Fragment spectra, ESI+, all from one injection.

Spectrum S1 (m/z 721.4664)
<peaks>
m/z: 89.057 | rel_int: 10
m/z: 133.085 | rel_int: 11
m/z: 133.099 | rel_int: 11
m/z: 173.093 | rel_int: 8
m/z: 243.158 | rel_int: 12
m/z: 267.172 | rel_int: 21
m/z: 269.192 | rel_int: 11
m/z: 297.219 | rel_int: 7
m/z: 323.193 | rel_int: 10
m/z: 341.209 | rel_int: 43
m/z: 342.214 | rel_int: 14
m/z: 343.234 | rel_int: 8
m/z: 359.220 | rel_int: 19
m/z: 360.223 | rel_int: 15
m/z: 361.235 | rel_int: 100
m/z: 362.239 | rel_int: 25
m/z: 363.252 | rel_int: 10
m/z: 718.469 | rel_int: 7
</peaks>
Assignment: C44H65O8+; most likely C22H32O4 as [2M+H]+. No structure assigned. Another ion of the same compound would help confirm this. Confidence 0.77. Eluted at 4.5 min.
Assigned peaks: m/z 133.099 C10H13+ | m/z 173.093 C12H13O+ | m/z 243.158 C13H23O4+ | m/z 267.172 C19H23O+ | m/z 297.219 C21H29O+ | m/z 341.209 C22H29O3+ | m/z 359.220 C22H31O4+ | m/z 361.235 C22H33O4+ | m/z 363.252 C22H35O4+

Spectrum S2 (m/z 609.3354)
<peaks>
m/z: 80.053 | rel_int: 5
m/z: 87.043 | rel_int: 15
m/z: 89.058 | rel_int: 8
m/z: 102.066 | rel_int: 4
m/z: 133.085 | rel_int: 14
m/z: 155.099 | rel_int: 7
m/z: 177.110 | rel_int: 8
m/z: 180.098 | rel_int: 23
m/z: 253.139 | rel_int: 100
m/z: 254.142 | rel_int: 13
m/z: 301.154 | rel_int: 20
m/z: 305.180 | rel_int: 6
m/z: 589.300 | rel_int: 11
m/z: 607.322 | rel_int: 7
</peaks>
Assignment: By mass alone: 89.058 C4H9O2+, 87.043 C4H7O2+. Eluted at 4.3 min.

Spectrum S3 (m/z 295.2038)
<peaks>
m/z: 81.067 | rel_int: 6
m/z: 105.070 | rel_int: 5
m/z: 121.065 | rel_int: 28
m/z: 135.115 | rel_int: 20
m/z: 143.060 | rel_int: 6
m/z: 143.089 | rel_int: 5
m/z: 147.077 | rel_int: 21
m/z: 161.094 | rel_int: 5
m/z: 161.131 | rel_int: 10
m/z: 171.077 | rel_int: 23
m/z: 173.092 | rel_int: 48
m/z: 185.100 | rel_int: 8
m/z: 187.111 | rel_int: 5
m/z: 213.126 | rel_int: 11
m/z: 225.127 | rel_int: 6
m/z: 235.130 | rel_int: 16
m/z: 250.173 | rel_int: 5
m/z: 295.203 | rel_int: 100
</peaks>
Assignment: Ion formula probably C21H27O+. Likely class: Steroids and steroid derivatives. Confidence 0.84. Eluted at 4.4 min.
Assigned peaks: m/z 81.067 C6H9+ | m/z 105.070 C8H9+ | m/z 121.065 C8H9O+ | m/z 135.115 C10H15+ | m/z 147.077 C10H11O+ | m/z 161.094 C11H13O+ | m/z 161.131 C12H17+ | m/z 171.077 C12H11O+ | m/z 187.111 C13H15O+ | m/z 213.126 C15H17O+ loss of C6H10 | m/z 225.127 C16H17O+ loss of C5H10 | m/z 295.203 precursor
Candidates, with the chance of each: 34% Delta(1)-progesterone, CC(=O)C1CCC2C3CCC4=CC(=O)C=CC4(C)C3CCC12C as [M+H-H2O]+ | 11% C=C1C(=C)C2C3CCCC3(C)CCC2C2(C)C=CC(=O)C=C12 as [M+H]+ | 7% CC=C1CCC2C3CCC4=CC(=O)C=CC4(C)C3=CCC12C as [M+H]+ | 48% something else

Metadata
Source: Homo sapiens
MS platform: maXis
Study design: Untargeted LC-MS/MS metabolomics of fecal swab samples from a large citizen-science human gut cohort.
Material: feces
Clinical group: unhealthy (not otherwise specified)
Extract: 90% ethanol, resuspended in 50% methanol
Dataset: AmericanGut3K dataset
